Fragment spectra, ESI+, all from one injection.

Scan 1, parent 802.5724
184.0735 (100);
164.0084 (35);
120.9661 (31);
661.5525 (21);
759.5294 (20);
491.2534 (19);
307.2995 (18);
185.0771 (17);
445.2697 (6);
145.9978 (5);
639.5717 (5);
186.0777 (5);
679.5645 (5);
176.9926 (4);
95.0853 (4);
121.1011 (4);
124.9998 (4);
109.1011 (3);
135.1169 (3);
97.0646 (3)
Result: Tentative composition C45H82NNaO7P+. Retention time: 3664 s.
Peak formulas, by exact mass: 145.9978 C2H6NNaO3P+; 164.0084 C2H8NNaO4P+; 176.9926 C3H7NaO5P+; 307.2995 C21H39O+; 491.2534 C25H41NaO6P+; 639.5717 C43H75O3+; 661.5525 C43H74NaO3+; 759.5294 C43H77NaO7P+

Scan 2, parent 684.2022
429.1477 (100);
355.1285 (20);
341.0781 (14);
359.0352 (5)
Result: Likely siloxane background ion. This scan alone may not settle the call. Retention time: 3666 s.

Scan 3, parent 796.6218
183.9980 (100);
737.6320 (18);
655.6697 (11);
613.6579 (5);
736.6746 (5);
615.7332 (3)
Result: Tentative composition C46H87NO7P+. This scan alone may not settle the call. Some main peaks are unassigned, so the spectrum may be mixed. Retention time: 3671 s.

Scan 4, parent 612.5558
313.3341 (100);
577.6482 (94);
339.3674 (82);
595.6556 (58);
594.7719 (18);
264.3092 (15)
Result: Tentative composition C37H74NO5+. Some main peaks are unassigned, so the spectrum may be mixed. Retention time: 3668 s.

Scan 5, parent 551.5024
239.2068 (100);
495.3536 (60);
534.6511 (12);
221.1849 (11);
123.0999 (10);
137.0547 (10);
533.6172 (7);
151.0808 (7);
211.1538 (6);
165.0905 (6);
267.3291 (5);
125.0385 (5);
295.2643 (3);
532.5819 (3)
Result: Tentative composition C35H67O4+. This scan alone may not settle the call. Some main peaks are unassigned, so the spectrum may be mixed. Retention time: 3656 s.

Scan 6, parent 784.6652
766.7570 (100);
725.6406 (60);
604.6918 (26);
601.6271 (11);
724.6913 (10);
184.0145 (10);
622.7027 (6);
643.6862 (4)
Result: Ion formula C46H90NO8+; adduct and structure open. This scan alone may not settle the call. Some main peaks are unassigned, so the spectrum may be mixed. Retention time: 3671 s.

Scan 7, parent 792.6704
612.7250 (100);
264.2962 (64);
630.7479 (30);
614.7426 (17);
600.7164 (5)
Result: Ion formula C48H90NO7+; adduct and structure open. This scan alone may not settle the call. Some main peaks are unassigned, so the spectrum may be mixed. Retention time: 3673 s.

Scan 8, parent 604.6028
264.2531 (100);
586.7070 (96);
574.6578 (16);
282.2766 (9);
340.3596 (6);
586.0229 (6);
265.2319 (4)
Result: Tentative composition C40H78NO2+. Some main peaks are unassigned, so the spectrum may be mixed. Retention time: 3678 s.

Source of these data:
Organism or sample type: Homo sapiens
Mass spectrometer: LTQ Orbitrap Velos
Preparation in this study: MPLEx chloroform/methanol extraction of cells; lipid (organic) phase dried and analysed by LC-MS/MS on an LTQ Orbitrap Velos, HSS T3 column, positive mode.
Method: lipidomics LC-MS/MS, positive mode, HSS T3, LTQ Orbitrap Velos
Treatment: icMERS-CoV infection
Time: 0 h
Material: primary lung fibroblasts
Dataset: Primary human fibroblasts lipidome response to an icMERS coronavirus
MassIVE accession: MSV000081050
